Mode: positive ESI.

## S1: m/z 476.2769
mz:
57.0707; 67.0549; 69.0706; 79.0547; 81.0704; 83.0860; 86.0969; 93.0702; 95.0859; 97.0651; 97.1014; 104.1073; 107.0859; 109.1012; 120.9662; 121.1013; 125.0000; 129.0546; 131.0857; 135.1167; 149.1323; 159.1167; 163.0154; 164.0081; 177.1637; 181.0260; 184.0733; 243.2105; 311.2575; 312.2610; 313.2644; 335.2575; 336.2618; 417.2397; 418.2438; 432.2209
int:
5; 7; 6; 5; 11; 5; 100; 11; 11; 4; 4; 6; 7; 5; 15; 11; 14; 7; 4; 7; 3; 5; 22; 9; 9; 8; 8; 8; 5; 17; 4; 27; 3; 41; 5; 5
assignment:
C4H9+; C5H7+; C5H9+; C6H7+; C6H9+; C6H11+; C5H12N+; C7H9+; C7H11+; -; C7H13+; C5H14NO+; C8H11+; C8H13+; -; C9H13+; C2H6O4P+; C6H9O3+; -; C10H15+; -; C12H15+; C5H8O4P+; -; C13H21+; C5H10O5P+; C5H15NO4P+; C18H27+; -; -; -; -; -; C21H38O6P+; -; -
-> Best ion formula, uncertain: C23H43NO7P+. Estimated probability 0.54. It comes off at 18.1 min.

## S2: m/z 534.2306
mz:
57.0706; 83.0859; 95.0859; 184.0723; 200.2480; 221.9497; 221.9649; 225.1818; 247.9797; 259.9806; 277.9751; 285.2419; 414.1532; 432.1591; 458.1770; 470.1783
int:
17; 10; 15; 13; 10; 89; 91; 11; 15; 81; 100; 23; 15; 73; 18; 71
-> Low-mass fragments fit 95.0859 C7H11+, 83.0859 C6H11+, 57.0706 C4H9+. It comes off at 17.2 min.

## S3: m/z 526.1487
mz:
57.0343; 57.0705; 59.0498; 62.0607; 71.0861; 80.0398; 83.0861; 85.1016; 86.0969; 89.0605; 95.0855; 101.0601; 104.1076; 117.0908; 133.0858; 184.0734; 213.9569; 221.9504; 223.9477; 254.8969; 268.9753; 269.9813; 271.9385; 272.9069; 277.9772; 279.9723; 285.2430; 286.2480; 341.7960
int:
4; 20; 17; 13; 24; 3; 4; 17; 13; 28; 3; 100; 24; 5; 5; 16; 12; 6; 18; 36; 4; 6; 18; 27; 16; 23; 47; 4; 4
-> Low-mass fragments fit 104.1076 C5H14NO+, 101.0601 C5H9O2+, 89.0605 C4H9O2+, 86.0969 C5H12N+, 85.1016 C6H13+, 71.0861 C5H11+, 62.0607 C2H8NO+, 59.0498 C3H7O+, 57.0705 C4H9+. It comes off at 17.1 min.

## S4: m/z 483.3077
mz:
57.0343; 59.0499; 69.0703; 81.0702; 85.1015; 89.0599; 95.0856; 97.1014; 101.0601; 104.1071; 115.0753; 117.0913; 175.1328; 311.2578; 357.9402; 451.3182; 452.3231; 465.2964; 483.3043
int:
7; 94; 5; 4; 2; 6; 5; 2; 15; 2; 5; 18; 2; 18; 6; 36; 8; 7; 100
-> Tentative formulas, best first: C23H48O8P+ (79% of fragment height); C28H44NaO5+ (79% of fragment height); C25H43N2O7+ (87% of fragment height). If right, neutral C23H47O8P, [M+H]+. Assuming C23H48O8P+: assigned ions: 311.2578 C19H35O3+, 117.0913 C6H13O2+, 115.0753 C6H11O2+, 101.0601 C5H9O2+, 95.0856 C7H11+, 89.0599 C4H9O2+, 81.0702 C6H9+, 69.0703 C5H9+, 59.0499 C3H7O+, 57.0343 C3H5O+. It comes off at 17.7 min.

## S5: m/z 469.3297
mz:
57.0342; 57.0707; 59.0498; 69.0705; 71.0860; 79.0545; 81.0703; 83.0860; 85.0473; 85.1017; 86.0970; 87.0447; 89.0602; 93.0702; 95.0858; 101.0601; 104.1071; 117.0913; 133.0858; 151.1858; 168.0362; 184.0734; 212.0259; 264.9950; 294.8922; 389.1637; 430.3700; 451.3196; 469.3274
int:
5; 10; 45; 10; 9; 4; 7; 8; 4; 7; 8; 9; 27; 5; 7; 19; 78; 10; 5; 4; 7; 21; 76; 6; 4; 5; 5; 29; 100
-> Tentative formulas, best first: C22H49N2O6S+ (90% of fragment height). If right, neutral C22H48N2O6S, [M+H]+. Assuming C22H49N2O6S+: fragments: 451.3196 C22H47N2O5S+, 117.0913 C6H13O2+, 104.1071 C5H14NO+, 101.0601 C5H9O2+, 95.0858 C7H11+, 93.0702 C7H9+, 87.0447 C4H7O2+, 86.0970 C5H12N+, 85.1017 C6H13+, 83.0860 C6H11+, 81.0703 C6H9+, 79.0545 C6H7+, 71.0860 C5H11+, 69.0705 C5H9+, 59.0498 C3H7O+, 57.0707 C4H9+, 57.0342 C3H5O+. Precursor loses H2O to 451.3196. It comes off at 18.3 min.

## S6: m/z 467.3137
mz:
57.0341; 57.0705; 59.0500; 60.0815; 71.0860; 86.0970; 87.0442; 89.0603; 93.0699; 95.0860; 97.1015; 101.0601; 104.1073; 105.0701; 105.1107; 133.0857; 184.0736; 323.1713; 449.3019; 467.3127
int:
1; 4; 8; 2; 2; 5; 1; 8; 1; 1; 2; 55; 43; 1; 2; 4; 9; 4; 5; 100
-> Low-mass fragments fit 104.1073 C5H14NO+, 101.0601 C5H9O2+, 89.0603 C4H9O2+, 86.0970 C5H12N+, 57.0705 C4H9+. It comes off at 18.4 min.

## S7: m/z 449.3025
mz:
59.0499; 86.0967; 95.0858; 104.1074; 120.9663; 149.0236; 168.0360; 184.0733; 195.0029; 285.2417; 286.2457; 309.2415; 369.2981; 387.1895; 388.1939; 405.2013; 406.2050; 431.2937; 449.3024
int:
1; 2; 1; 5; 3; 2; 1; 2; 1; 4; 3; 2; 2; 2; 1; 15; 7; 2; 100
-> Precursor loses H2O to 431.2937. Low-mass fragments fit 104.1074 C5H14NO+, 95.0858 C7H11+, 86.0967 C5H12N+. It comes off at 18.2 min.

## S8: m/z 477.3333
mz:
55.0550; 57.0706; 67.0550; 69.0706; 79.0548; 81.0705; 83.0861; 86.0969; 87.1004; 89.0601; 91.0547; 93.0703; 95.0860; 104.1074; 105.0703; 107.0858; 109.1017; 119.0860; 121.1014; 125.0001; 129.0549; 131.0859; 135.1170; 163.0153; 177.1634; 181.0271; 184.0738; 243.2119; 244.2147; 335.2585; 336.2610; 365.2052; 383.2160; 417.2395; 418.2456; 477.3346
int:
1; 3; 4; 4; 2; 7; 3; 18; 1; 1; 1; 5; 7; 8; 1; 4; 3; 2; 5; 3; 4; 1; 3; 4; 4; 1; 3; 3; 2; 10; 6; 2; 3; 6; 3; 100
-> Low-mass fragments fit 135.1170 C10H15+, 131.0859 C10H11+, 129.0549 C6H9O3+, 121.1014 C9H13+, 119.0860 C9H11+, 109.1017 C8H13+, 107.0858 C8H11+, 105.0703 C8H9+, 104.1074 C5H14NO+, 95.0860 C7H11+, 93.0703 C7H9+, 91.0547 C7H7+, 89.0601 C4H9O2+, 86.0969 C5H12N+, 83.0861 C6H11+, 81.0705 C6H9+, 79.0548 C6H7+, 69.0706 C5H9+, 67.0550 C5H7+, 57.0706 C4H9+, 55.0550 C4H7+. It comes off at 18.6 min.

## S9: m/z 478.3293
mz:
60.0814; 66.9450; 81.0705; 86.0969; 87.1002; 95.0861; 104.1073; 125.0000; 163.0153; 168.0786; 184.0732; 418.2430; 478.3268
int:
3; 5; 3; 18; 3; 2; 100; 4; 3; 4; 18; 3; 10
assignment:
-; -; -; C5H12N+; -; -; C5H14NO+; C2H6O4P+; -; -; C5H15NO4P+; -; C24H49NO6P+ (precursor)
-> Likely the lipid LPC O-16:2 (C24H48NO6P, [M+H]+). Estimated probability 0.78. It comes off at 18.1 min.

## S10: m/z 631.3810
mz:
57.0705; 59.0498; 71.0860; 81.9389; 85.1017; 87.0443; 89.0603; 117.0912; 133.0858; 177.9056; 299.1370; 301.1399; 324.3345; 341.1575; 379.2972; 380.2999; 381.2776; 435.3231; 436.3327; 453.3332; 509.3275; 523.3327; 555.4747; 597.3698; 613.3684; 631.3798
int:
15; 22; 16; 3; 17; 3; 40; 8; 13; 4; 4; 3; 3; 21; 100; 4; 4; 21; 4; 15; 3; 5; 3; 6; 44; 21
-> Low-mass fragments fit 117.0912 C6H13O2+, 89.0603 C4H9O2+, 85.1017 C6H13+, 71.0860 C5H11+, 59.0498 C3H7O+, 57.0705 C4H9+. It comes off at 17.5 min.

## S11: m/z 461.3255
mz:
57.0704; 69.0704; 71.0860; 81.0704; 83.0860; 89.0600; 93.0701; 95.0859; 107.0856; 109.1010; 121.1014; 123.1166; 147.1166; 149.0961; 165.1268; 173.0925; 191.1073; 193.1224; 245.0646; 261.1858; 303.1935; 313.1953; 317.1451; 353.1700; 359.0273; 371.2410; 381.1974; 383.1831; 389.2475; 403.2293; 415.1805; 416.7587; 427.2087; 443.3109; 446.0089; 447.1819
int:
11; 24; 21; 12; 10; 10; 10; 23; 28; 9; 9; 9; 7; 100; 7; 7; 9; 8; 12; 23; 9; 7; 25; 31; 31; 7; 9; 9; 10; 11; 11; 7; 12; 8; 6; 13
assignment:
C4H9+; C5H9+; C5H11+; C6H9+; C6H11+; -; C7H9+; C7H11+; C8H11+; C8H13+; C9H13+; C9H15+; C11H15+; C10H13O+; -; -; C12H15O2+; C12H17O2+; -; C17H25O2+; -; -; -; -; -; -; -; -; -; -; -; -; -; -; -; -
-> Best ion formula, uncertain: C28H45O5+. Estimated probability 0.83. It comes off at 17.8 min.

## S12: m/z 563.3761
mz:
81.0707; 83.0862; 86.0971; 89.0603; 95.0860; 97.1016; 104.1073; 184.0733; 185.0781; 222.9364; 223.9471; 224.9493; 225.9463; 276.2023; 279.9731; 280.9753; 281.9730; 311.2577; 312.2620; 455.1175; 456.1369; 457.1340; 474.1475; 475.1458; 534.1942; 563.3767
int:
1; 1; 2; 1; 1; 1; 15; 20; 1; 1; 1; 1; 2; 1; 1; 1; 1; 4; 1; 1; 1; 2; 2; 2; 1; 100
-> Low-mass fragments fit 104.1073 C5H14NO+, 86.0971 C5H12N+. It comes off at 17.6 min.

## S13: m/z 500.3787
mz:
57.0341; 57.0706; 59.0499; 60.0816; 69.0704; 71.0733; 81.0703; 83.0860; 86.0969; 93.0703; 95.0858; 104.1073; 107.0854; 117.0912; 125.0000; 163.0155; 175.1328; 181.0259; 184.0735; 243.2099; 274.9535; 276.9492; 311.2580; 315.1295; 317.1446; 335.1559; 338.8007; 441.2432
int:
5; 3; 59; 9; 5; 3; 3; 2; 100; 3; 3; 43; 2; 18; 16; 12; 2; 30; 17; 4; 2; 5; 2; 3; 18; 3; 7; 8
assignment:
C3H5O+; -; C3H7O+; -; C5H9+; -; -; -; -; -; -; -; -; C6H13O2+; -; -; -; -; C9H12O4+•; -; -; -; -; -; -; -; -; -
-> Best ion formula, uncertain: C24H54NO9+. Estimated probability 0.79. It comes off at 18.4 min.

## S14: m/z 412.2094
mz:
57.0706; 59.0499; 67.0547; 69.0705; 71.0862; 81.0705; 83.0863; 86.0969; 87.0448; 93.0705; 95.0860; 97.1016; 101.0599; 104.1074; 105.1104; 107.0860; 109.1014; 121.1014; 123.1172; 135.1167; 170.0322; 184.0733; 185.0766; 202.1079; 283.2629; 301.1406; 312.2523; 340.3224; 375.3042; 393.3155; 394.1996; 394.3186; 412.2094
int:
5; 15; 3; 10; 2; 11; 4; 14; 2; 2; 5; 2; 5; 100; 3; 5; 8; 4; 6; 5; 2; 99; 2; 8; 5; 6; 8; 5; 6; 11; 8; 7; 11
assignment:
C4H9+; C3H7O+; -; C5H9+; -; C6H9+; C6H11+; C5H12N+; -; -; C7H11+; -; C5H9O2+; C5H14NO+; -; C8H11+; C8H13+; C9H13+; C9H15+; C10H15+; -; C5H15NO4P+; -; C9H16NO4+; -; -; -; -; -; -; C17H33NO7P+; -; C17H35NO8P+ (precursor)
-> Ion C17H35NO8P+, likely [M+H]+ of C17H34NO8P; structure open. Estimated probability 0.89. It comes off at 18.3 min.

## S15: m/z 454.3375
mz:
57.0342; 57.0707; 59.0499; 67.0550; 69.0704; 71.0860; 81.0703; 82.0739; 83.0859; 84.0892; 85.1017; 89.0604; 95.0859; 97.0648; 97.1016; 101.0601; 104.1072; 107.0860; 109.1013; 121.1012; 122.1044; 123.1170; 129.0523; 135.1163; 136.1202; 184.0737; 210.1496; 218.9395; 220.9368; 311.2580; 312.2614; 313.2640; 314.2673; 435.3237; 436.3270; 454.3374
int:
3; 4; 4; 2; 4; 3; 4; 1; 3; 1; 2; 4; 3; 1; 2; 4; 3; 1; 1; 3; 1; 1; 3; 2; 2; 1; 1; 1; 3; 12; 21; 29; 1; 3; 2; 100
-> Best ion formula, uncertain: C22H48NO8+. This spectrum alone may not be enough to confirm it. It comes off at 18.7 min.

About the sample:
Sample origin: Bathymodiolus azoricus
Instrument: Q Exactive
Preparation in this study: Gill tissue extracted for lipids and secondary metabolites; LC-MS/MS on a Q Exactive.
This injection: material: gill tissue
Dataset: Bathymodiolus comp
Keywords: metabolomics
